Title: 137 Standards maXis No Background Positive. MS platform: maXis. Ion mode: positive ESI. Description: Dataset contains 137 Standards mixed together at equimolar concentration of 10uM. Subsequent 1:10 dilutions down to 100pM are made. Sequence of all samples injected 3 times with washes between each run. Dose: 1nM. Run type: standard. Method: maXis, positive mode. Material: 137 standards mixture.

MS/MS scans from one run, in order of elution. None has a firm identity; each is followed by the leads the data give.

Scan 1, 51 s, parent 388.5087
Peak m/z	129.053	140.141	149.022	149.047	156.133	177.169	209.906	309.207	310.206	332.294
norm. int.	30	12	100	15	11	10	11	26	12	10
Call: No formula scored well. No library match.

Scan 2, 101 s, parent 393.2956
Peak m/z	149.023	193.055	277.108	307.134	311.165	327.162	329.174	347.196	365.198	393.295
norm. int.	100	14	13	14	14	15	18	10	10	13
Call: Ion formula probably C22H42NaO4+. This spectrum alone may not be enough to confirm it.

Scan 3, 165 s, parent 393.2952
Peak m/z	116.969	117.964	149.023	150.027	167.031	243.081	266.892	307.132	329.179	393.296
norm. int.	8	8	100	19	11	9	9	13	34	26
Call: No formula scored well. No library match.

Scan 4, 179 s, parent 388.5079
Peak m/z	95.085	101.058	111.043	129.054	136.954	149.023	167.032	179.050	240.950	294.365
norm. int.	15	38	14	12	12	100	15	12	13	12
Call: Small ions: 95.085 C7H11+. No formula scored well. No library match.

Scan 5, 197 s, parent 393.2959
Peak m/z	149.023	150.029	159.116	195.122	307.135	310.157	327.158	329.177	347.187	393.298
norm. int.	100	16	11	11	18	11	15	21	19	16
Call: No formula scored well. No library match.

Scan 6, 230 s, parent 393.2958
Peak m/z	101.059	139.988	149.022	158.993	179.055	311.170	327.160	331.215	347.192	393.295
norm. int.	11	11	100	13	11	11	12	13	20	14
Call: Ion formula probably C22H42NaO4+. This spectrum alone may not be enough to confirm it.

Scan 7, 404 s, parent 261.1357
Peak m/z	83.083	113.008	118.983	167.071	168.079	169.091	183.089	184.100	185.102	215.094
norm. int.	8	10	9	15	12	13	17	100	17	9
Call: Losses from the precursor: C6H6 to 183.089. No formula scored well. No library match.

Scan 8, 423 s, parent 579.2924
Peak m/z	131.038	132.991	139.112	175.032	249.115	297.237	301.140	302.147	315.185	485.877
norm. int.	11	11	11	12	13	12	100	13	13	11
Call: Ion formula probably C32H44NaO8+. This ion alone may not settle the call.
